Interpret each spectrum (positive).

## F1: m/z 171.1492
55.0548(104)(C4H7+) 69.0703(37) 72.0450(951)(C3H6NO+) 83.0860(246)(C6H11+) 89.0714(999)(C3H9N2O+) 171.1492(822)(C9H19N2O+ precursor)
Interpretation: Ion C9H19N2O+, likely [M+H]+ of C9H18N2O; structure open. It comes off at 4.6 min.
Possible structures for C9H18N2O [M+H]+ (probability): 3-Cyclohexyl-1,1-dimethylurea, CN(C)C(=O)NC1CCCCC1 0.28; other 0.72

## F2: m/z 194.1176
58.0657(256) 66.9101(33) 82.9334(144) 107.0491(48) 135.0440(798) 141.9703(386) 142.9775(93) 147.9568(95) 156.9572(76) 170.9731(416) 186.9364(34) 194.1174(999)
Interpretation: The ion is C11H16NO2+. A better scan would help confirm this. It comes off at 4.6 min.

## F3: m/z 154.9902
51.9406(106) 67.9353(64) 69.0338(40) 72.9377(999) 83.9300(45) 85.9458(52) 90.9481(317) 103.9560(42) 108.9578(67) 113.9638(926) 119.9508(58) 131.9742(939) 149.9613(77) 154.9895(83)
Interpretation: Likely inorganic or metal-containing ion. It comes off at 4.7 min.

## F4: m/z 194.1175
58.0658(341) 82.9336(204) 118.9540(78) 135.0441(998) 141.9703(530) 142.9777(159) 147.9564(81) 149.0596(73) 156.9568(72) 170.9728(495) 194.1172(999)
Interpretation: The ion is C11H16NO2+. A better scan would help confirm this. It comes off at 4.7 min.

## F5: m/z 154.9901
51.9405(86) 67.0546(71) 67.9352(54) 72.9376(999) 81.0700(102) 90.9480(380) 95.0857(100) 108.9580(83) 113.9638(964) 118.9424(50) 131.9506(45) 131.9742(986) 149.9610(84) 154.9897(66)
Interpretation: Likely inorganic or metal-containing ion. It comes off at 4.8 min.

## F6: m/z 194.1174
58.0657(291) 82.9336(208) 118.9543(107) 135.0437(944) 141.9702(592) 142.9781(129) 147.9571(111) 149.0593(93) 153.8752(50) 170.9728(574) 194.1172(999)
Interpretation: The ion is C11H16NO2+. A better scan would help confirm this. It comes off at 4.8 min.

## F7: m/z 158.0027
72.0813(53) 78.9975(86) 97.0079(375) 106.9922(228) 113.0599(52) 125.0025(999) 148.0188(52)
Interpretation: Unknown. It comes off at 4.8 min.

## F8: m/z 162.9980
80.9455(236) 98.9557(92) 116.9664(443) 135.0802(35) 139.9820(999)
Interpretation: Likely inorganic or metal-containing ion. It comes off at 4.8 min.

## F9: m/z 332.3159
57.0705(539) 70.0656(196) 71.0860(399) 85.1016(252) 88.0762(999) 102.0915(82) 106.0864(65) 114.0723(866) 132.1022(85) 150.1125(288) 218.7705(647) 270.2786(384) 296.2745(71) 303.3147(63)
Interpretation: Small ions: 150.1125 C6H16NO3+, 132.1022 C6H14NO2+, 106.0864 C4H12NO2+, 102.0915 C5H12NO+, 85.1016 C6H13+, 71.0860 C5H11+, 70.0656 C4H8N+. Often a marker: 70.0656 (proline immonium); isomers are possible. It comes off at 4.9 min.

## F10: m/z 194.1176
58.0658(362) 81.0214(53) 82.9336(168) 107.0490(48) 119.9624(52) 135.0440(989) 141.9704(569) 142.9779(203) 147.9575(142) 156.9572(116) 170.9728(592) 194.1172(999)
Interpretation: The ion is C11H16NO2+. A better scan would help confirm this. It comes off at 4.9 min.

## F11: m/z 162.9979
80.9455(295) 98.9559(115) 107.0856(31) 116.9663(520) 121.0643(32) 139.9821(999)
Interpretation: Likely inorganic or metal-containing ion. It comes off at 4.9 min.

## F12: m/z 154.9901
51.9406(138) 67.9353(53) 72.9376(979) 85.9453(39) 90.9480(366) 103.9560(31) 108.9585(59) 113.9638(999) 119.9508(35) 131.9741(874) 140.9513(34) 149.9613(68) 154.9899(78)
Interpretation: Likely inorganic or metal-containing ion. It comes off at 4.9 min.

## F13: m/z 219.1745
50.9534(62) 53.0392(120)(C4H5+) 69.0702(61)(C5H9+) 90.9086(61) 95.0495(136)(C6H7O+) 141.0001(164) 203.1426(167)(C14H19O+) 219.1743(999)(C15H23O+ precursor)
Interpretation: Ion C15H23O+, likely [M+H]+ of C15H22O; structure open. It comes off at 5.0 min.

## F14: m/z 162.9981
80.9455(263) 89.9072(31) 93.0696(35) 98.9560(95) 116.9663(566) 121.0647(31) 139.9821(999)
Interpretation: Likely inorganic or metal-containing ion. It comes off at 5.0 min.

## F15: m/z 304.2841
56.0502(364)(C3H6N+) 57.0705(479)(C4H9+) 58.0658(312)(C3H8N+) 60.0451(68)(C2H6NO+) 71.0861(334)(C5H11+) 74.0606(552)(C3H8NO+) 84.0810(57)(C5H10N+) 85.1015(165)(C6H13+) 86.0606(52)(C4H8NO+) 118.0863(129)(C5H12NO2+) 122.0813(999)(C4H12NO3+) 219.1460(243) 256.2627(75)(C16H34NO+) 304.2851(734)(C17H38NO3+ precursor)
Interpretation: Tentatively N,N-bis(2-hydroxyethyl)tridecan-1-amine oxide, CCCCCCCCCCCCC[N+]([O-])(CCO)CCO or a related isomer (C17H37NO3, [M+H]+). It comes off at 5.1 min.
Possible structures for C17H37NO3 [M+H]+ (probability): N,N-bis(2-hydroxyethyl)tridecan-1-amine oxide, CCCCCCCCCCCCC[N+]([O-])(CCO)CCO 0.51; CCCCCCCCCCCC(C)[N+]([O-])(CCO)CCO (in silico) 0.03; other 0.46

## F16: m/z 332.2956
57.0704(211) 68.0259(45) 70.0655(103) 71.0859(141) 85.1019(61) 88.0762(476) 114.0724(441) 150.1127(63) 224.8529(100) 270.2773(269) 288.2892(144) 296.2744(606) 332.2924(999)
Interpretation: Precursor loses 2 H2O to 296.2744. Small ions: 88.0762 C4H10NO+, 71.0859 C5H11+, 70.0655 C4H8N+, 57.0704 C4H9+. Often a marker: 70.0655 (proline immonium); isomers are possible. It comes off at 5.1 min.

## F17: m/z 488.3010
57.0704(108)(C4H9+) 74.0970(999)(C4H12N+) 111.0696(32) 119.0857(308)(C9H11+) 224.8519(92)
Interpretation: Best ion formula, uncertain: C28H42NO6+. A better scan would help confirm this. It comes off at 5.1 min.

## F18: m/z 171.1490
55.0548(107)(C4H7+) 72.0449(944)(C3H6NO+) 83.0859(266)(C6H11+) 86.0969(37) 89.0713(999)(C3H9N2O+) 97.0080(33) 171.1490(858)(C9H19N2O+ precursor)
Interpretation: Ion C9H19N2O+, likely [M+H]+ of C9H18N2O; structure open. It comes off at 5.1 min.
Possible structures for C9H18N2O [M+H]+ (probability): 3-Cyclohexyl-1,1-dimethylurea, CN(C)C(=O)NC1CCCCC1 0.28; other 0.72

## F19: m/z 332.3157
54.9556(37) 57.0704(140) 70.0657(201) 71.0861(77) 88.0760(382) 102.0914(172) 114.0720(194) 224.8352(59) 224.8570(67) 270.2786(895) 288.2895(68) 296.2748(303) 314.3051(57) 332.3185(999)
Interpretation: Small ions: 102.0914 C5H12NO+, 88.0760 C4H10NO+, 70.0657 C4H8N+. Often a marker: 70.0657 (proline immonium); isomers are possible. It comes off at 5.1 min.

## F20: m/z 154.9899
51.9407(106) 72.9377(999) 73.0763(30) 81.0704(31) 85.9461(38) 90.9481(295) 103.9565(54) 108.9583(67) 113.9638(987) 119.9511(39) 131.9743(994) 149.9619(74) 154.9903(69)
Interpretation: Likely inorganic or metal-containing ion. It comes off at 5.1 min.

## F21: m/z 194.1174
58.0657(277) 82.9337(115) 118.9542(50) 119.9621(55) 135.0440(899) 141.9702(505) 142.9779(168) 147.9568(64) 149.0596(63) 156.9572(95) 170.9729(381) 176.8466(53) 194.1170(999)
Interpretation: The ion is C11H16NO2+. A better scan would help confirm this. It comes off at 5.1 min.

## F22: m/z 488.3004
74.0969(999)(C4H12N+) 119.0858(291)(C9H11+) 218.1968(603) 218.2238(201) 303.3301(113) 330.1802(68) 401.8112(68)
Interpretation: Best ion formula, uncertain: C28H42NO6+. It comes off at 5.2 min.

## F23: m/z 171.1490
55.0548(102)(C4H7+) 69.0703(31) 72.0449(879)(C3H6NO+) 83.0860(263)(C6H11+) 89.0713(999)(C3H9N2O+) 156.0931(42) 171.1490(805)(C9H19N2O+ precursor)
Interpretation: Ion C9H19N2O+, likely [M+H]+ of C9H18N2O; structure open. It comes off at 5.2 min.
Possible structures for C9H18N2O [M+H]+ (probability): 3-Cyclohexyl-1,1-dimethylurea, CN(C)C(=O)NC1CCCCC1 0.28; other 0.72

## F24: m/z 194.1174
58.0657(268)(C3H8N+) 82.9336(103) 107.0492(57)(C7H7O+) 118.9548(55) 125.0117(48) 135.0440(768)(C8H7O2+) 141.9699(389) 142.9780(148) 147.9569(54) 149.0599(66)(C9H9O2+) 170.9732(304) 194.1170(999)(C11H16NO2+ precursor)
Interpretation: The ion is C11H16NO2+. A better scan would help confirm this. It comes off at 5.2 min.

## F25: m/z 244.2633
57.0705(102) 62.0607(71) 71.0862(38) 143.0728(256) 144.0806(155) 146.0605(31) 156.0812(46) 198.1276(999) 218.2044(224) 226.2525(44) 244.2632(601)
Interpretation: The ion is C15H34NO+. A better scan would help confirm this. Some main peaks are unassigned, so the spectrum may be mixed. It comes off at 5.3 min.

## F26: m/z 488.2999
57.0705(106)(C4H9+) 74.0970(999)(C4H12N+) 119.0857(274)(C9H11+) 135.0805(59)(C9H11O+)
Interpretation: Best ion formula, uncertain: C28H42NO6+. A better scan would help confirm this. It comes off at 5.3 min.

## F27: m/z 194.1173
58.0657(309)(C3H8N+) 82.9334(110) 107.0493(59)(C7H7O+) 135.0439(899)(C8H7O2+) 141.9703(201) 142.9777(83) 147.9565(51) 149.0594(44)(C9H9O2+) 156.9572(50) 170.9729(222) 194.1173(999)(C11H16NO2+ precursor)
Interpretation: The ion is C11H16NO2+. A better scan would help confirm this. It comes off at 5.3 min.

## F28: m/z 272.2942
57.0705(111)(C4H9+) 62.0605(80)(C2H8NO+) 71.0859(102)(C5H11+) 72.0813(81)(C4H10N+) 85.1017(50)(C6H13+) 86.0967(53)(C5H12N+) 90.0917(94)(C4H12NO+) 112.0652(29) 272.2941(999)(C17H38NO+ precursor)
Interpretation: Ion C17H38NO+, likely [M+H]+ of C17H37NO; structure open. It comes off at 5.3 min.

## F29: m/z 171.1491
55.0548(158)(C4H7+) 72.0449(944)(C3H6NO+) 83.0861(232)(C6H11+) 89.0713(999)(C3H9N2O+) 156.0937(79) 171.1491(851)(C9H19N2O+ precursor)
Interpretation: Ion C9H19N2O+, likely [M+H]+ of C9H18N2O; structure open. It comes off at 5.4 min.
Possible structures for C9H18N2O [M+H]+ (probability): 3-Cyclohexyl-1,1-dimethylurea, CN(C)C(=O)NC1CCCCC1 0.28; other 0.72

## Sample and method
Organism or sample type: Escherichia coli
Mass spectrometer: Q Exactive HF
Preparation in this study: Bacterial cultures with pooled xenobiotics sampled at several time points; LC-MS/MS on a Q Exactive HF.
This injection: method: Q Exactive HF; time: time point 0
Dataset: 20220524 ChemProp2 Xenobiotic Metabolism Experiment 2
